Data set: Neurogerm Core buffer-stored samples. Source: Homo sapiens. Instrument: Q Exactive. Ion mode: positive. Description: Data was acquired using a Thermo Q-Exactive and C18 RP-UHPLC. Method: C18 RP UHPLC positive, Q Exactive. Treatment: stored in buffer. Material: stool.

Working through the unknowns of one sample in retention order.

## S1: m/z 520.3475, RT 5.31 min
strong (>30%): 57.070 [C4H9+] 89.060 [C4H9O2+] 121.065 [C8H9O+] 133.086 [C6H13O3+] 177.128 [C12H17O+] 221.154 [C14H21O2+]
medium (5-30%): 87.044 [C4H7O2+] 147.080 [C10H11O+] 165.091 [C10H13O2+] 177.112 [C8H17O4+] 265.180 [C16H25O3+] 503.322 [C26H47O9+]
weak (<5%): 73.029 93.070 [C7H9+] 109.101 131.071 149.096 [C10H13O+] 159.117 [C12H15+] 175.097 203.143 [C14H19O+] 447.346 520.340
Interpretation: C26H50NO9+; most likely C26H46O9 as [M+NH4]+. No structure assigned. This scan alone may not settle the call. (p = 0.87).
Possible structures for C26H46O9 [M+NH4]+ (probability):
CC(C)(C)c1ccc(OCCOCCOCCOCCOCCOCCOCCOCCO)cc1 (in silico) (11%)
something else (89%)

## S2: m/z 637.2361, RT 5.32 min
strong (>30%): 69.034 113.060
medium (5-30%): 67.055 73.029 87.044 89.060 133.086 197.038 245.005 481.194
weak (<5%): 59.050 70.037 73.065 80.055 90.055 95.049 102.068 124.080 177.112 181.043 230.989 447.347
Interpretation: Small ions: 133.086 C6H13O3+, 113.060 C6H9O2+, 89.060 C4H9O2+, 87.044 C4H7O2+, 73.029 C3H5O2+, 69.034 C4H5O+, 67.055 C5H7+. Formula candidates: C31H38N2NaO11+ (91% of fragment height).

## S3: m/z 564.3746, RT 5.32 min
strong (>30%): 69.034 [C4H5O+] 89.060 [C4H9O2+] 113.060 [C6H9O2+] 133.086 [C6H13O3+]
medium (5-30%): 57.070 [C4H9+] 67.055 [C5H7+] 73.029 [C3H5O2+] 87.044 [C4H7O2+] 121.065 [C8H9O+] 147.081 [C10H11O+] 156.011 165.091 [C10H13O2+] 177.112 [C8H17O4+] 177.127 [C12H17O+] 221.154 [C14H21O2+] 241.101 [C19H13+] 392.200 408.195
weak (<5%): 131.070 [C6H11O3+] 265.179 [C16H25O3+] 447.347 547.348 [C28H51O10+]
Interpretation: C28H54NO10+; most likely C28H50O10 as [M+NH4]+. No structure assigned. This scan alone may not settle the call. (p = 0.91).
Possible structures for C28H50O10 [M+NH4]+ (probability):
CC(C)(C)c1ccc(OCCOCCOCCOCCOCCOCCOCCOCCOCCO)cc1 (in silico) (13%)
something else (87%)

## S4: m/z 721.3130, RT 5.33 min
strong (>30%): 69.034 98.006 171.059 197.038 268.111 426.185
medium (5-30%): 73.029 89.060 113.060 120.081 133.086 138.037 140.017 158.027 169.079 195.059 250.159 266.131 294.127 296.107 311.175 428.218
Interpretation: Small ions: 133.086 C6H13O3+, 120.081 C8H10N+, 113.060 C6H9O2+, 89.060 C4H9O2+, 73.029 C3H5O2+, 69.034 C4H5O+.

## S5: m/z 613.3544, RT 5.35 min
strong (>30%): 59.050 [C3H7O+] 73.029 [C3H5O2+] 89.060 [C4H9O2+] 133.086 [C6H13O3+]
medium (5-30%): 57.034 [C3H5O+] 69.034 [C4H5O+] 73.065 [C4H9O+] 80.054 87.044 [C4H7O2+] 102.068 115.075 [C6H11O2+] 117.091 [C6H13O2+] 124.081 177.112 [C8H17O4+] 221.138 [C10H21O5+] 613.357 [C30H54NaO11+ (precursor)]
weak (<5%): 58.042 90.063 113.060 131.070 190.120 447.348
Interpretation: [M+Na]+ of C30H54O11; a weak lead is CCCCc1ccc(OCCOCCOCCOCCOCCOCCOCCOCCOCCOCCO)cc1 or something close to it. Class: Benzene and substituted derivatives. Another ion of the same compound would help confirm this. (p = 0.52)

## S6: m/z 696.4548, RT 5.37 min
strong (>30%): 59.050 [C3H7O+] 73.029 [C3H5O2+] 87.044 [C4H7O2+] 89.060 [C4H9O2+] 133.086 [C6H13O3+]
medium (5-30%): 57.070 [C4H9+] 69.034 [C4H5O+] 73.065 [C4H9O+] 80.055 102.068 117.091 [C6H13O2+] 121.065 [C8H9O+] 124.081 140.053 171.096 177.112 [C8H17O4+] 177.128 [C12H17O+] 197.074 221.154 [C14H21O2+] 268.147 447.347
weak (<5%): 131.070 [C6H11O3+]
Interpretation: C34H66NO13+; most likely C34H62O13 as [M+NH4]+. No structure assigned. This scan alone may not settle the call. (p = 0.77).
Possible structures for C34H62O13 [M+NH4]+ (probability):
CC(C)(C)c1ccc(OCCOCCOCCOCCOCCOCCOCCOCCOCCOCCOCCOCCO)cc1 (in silico) (14%)
Cc1ccc(C(C)C)c(OCCOCCOCCOCCOCCOCCOCCOCCOCCOCCOCCOCCO)c1 (3%)
something else (83%)

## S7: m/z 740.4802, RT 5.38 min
strong (>30%): 87.044 [C4H7O2+] 89.060 [C4H9O2+] 133.086 [C6H13O3+]
medium (5-30%): 57.070 [C4H9+] 59.050 [C3H7O+] 69.034 [C4H5O+] 73.029 [C3H5O2+] 80.055 86.097 102.067 113.060 [C6H9O2+] 117.091 [C6H13O2+] 121.065 [C8H9O+] 131.070 [C6H11O3+] 140.053 147.080 [C10H11O+] 171.094 177.112 [C8H17O4+] 177.127 [C12H17O+] 197.075 221.154 [C14H21O2+] 268.147
Interpretation: C36H70NO14+; most likely C36H66O14 as [M+NH4]+. No structure assigned. Class: Benzene and substituted derivatives. (p = 0.90).
Possible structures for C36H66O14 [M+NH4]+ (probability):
CC(C)(C)c1ccc(OCCOCCOCCOCCOCCOCCOCCOCCOCCOCCOCCOCCOCCO)cc1 (in silico) (16%)
CCCCc1ccc(OCCOCCOCCOCCOCCOCCOCCOCCOCCOCCOCCOCCOCCO)cc1 (7%)
something else (77%)

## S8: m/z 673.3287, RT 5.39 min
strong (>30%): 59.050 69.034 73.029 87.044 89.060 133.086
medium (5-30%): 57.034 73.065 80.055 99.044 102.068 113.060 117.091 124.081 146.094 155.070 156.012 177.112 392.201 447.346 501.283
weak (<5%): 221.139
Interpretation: Small ions: 155.070 C8H11O3+, 133.086 C6H13O3+, 117.091 C6H13O2+, 113.060 C6H9O2+, 99.044 C5H7O2+, 89.060 C4H9O2+, 87.044 C4H7O2+, 73.065 C4H9O+, 73.029 C3H5O2+, 69.034 C4H5O+, 59.050 C3H7O+, 57.034 C3H5O+.

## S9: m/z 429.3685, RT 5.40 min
strong (>30%): 84.081 [C5H10N+] 411.359 [C24H47N2O3+]
medium (5-30%): 130.086 [C6H12NO2+] 147.113 [C6H15N2O2+] 348.327 [C23H42NO+] 429.368 [C24H49N2O4+ (precursor)]
weak (<5%): 85.084 129.102 [C6H13N2O+] 412.361
Interpretation: [M+H]+ of C24H48N2O4; a weak lead is 6-amino-2-(12-hydroxyoctadecanoylamino)hexanoic acid, CCCCCCC(O)CCCCCCCCCCC(=O)NC(CCCCN)C(=O)O or something close to it. Class: Carboxylic acids and derivatives. (p = 0.52).
Possible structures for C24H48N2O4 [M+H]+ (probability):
6-amino-2-(12-hydroxyoctadecanoylamino)hexanoic acid, CCCCCCC(O)CCCCCCCCCCC(=O)NC(CCCCN)C(=O)O (26%)
CCCCCCC(O)CCCCCCCCCCC(=O)NCCCCC(N)C(=O)O (in silico) (3%)
something else (71%)

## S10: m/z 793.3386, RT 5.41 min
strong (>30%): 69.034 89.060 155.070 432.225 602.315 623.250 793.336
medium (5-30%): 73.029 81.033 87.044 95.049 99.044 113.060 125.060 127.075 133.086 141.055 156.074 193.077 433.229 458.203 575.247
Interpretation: Small ions: 155.070 C8H11O3+, 141.055 C7H9O3+, 133.086 C6H13O3+, 125.060 C7H9O2+, 113.060 C6H9O2+, 89.060 C4H9O2+, 87.044 C4H7O2+, 81.033 C5H5O+, 73.029 C3H5O2+, 69.034 C4H5O+.

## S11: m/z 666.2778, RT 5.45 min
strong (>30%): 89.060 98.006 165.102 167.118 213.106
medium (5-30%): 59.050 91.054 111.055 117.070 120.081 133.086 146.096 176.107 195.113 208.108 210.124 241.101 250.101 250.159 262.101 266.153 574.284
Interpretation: Small ions: 167.118 C9H15N2O+, 165.102 C9H13N2O+, 146.096 C10H12N+, 133.086 C6H13O3+, 120.081 C8H10N+, 117.070 C9H9+, 111.055 C5H7N2O+, 91.054 C7H7+, 89.060 C4H9O2+, 59.050 C3H7O+.

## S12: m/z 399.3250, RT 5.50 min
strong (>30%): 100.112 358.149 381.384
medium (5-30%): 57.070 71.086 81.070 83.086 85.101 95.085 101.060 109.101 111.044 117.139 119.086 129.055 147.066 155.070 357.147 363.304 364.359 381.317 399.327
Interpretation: Composition C27H43O2+; not identified further. This scan alone may not settle the call. Much of the strong signal is not assigned to this ion.

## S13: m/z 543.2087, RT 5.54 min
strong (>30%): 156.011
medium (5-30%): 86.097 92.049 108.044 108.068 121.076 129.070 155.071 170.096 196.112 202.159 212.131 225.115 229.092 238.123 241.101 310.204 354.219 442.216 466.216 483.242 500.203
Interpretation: Small ions: 170.096 C12H12N+, 155.071 C8H11O3+, 129.070 C10H9+, 121.076 C7H9N2+, 108.044 C6H6NO+, 92.049 C6H6N+, 86.097 C5H12N+.

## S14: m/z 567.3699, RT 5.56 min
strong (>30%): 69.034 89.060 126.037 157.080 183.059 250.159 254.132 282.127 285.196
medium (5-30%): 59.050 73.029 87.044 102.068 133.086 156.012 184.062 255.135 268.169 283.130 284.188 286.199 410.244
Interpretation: Small ions: 133.086 C6H13O3+, 89.060 C4H9O2+, 87.044 C4H7O2+, 73.029 C3H5O2+, 69.034 C4H5O+, 59.050 C3H7O+.

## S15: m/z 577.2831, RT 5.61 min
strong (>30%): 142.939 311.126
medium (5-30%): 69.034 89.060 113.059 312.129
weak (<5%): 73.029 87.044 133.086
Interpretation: Small ions: 89.060 C4H9O2+, 69.034 C4H5O+.

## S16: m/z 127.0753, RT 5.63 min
strong (>30%): 95.049 [C6H7O+] 127.075 [C7H11O2+ (precursor)]
medium (5-30%): 53.039 [C4H5+] 67.055 [C5H7+] 69.034 [C4H5O+] 71.049 [C4H7O+] 81.034 [C5H5O+] 81.070 [C6H9+] 82.065 83.013 [C4H3O2+] 84.960 85.029 [C4H5O2+] 92.018 97.065 [C6H9O+] 99.044 [C5H7O2+] 102.970 109.028
weak (<5%): 85.051 85.065 [C5H9O+] 86.060 97.029 [C5H5O2+] 112.052
Interpretation: C7H11O2+; most likely C7H10O2 as [M+H]+. No structure assigned. (p = 0.71)

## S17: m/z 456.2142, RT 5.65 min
strong (>30%): 86.060 [C4H8NO+] 439.187 [C25H23N6O2+] 456.215 [C25H26N7O2+ (precursor)]
medium (5-30%): 69.034 [C4H5O+] 81.034 [C5H5O+] 155.070 285.242 371.161 [C21H19N6O+]
weak (<5%): 57.070 87.044 95.086 [C7H11+] 99.044 109.101 121.101 191.179 411.194 440.191
Interpretation: Best ion formula, uncertain: C25H26N7O2+. (p = 0.66)

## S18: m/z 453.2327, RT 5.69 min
strong (>30%): 99.044 [C5H7O2+] 155.070 [C8H11O3+] 311.258
medium (5-30%): 73.065 [C4H9O+] 81.034 [C5H5O+] 81.070 [C6H9+] 83.086 [C6H11+] 85.029 [C4H5O2+] 95.049 [C6H7O+] 95.086 [C7H11+] 101.060 [C5H9O2+] 113.060 [C6H9O2+] 125.060 [C7H9O2+] 127.076 [C7H11O2+] 133.086 [C6H13O3+] 141.055 [C7H9O3+] 160.051 [C10H8O2+•] 164.948 173.081 [C8H13O4+] 312.261 357.280 413.267
Interpretation: C20H37O11+; most likely C20H36O11 as [M+H]+. No structure assigned. (p = 0.81)

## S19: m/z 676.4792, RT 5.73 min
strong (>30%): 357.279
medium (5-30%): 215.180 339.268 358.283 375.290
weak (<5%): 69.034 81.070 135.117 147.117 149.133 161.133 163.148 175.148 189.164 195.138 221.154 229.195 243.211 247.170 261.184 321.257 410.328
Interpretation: Formula candidates: C39H66NO8+ (93% of fragment height). If C39H66NO8+: fragment formulas: 375.290 C24H39O3+, 357.279 C24H37O2+, 339.268 C24H35O+, 321.257 C24H33+, 215.180 C16H23+, 195.138 C12H19O2+, 135.117 C10H15+.

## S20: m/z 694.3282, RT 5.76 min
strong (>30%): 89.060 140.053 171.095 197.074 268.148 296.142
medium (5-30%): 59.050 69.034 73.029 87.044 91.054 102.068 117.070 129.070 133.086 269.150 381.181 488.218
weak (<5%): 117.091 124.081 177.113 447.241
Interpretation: Small ions: 133.086 C6H13O3+, 129.070 C10H9+, 117.070 C9H9+, 91.054 C7H7+, 89.060 C4H9O2+, 87.044 C4H7O2+, 73.029 C3H5O2+, 69.034 C4H5O+, 59.050 C3H7O+.

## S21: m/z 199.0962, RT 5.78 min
strong (>30%): 73.065 [C4H9O+] 81.034 [C5H5O+] 95.049 [C6H7O+] 109.028 [C6H5O2+] 113.060 [C6H9O2+] 199.097 [C10H15O4+ (precursor)]
medium (5-30%): 59.050 [C3H7O+] 71.049 [C4H7O+] 74.097 87.044 [C4H7O2+] 97.065 [C6H9O+] 99.044 [C5H7O2+] 111.044 [C6H7O2+] 125.002 125.060 [C7H9O2+] 127.039 [C6H7O3+] 128.951 139.039 [C7H7O3+] 139.075 [C8H11O2+] 141.055 [C7H9O3+] 146.961 167.070 [C9H11O3+]
Interpretation: Best ion formula, uncertain: C10H15O4+. (p = 0.85)

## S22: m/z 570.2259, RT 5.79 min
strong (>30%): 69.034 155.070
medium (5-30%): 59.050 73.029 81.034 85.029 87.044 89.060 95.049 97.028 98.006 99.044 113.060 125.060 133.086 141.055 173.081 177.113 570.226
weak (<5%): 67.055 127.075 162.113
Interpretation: Small ions: 155.070 C8H11O3+, 141.055 C7H9O3+, 133.086 C6H13O3+, 125.060 C7H9O2+, 113.060 C6H9O2+, 99.044 C5H7O2+, 97.028 C5H5O2+, 95.049 C6H7O+, 89.060 C4H9O2+, 87.044 C4H7O2+, 85.029 C4H5O2+, 81.034 C5H5O+, 73.029 C3H5O2+, 69.034 C4H5O+, 59.050 C3H7O+. Formula candidates: C29H36N3O7S+ (100% of fragment height).
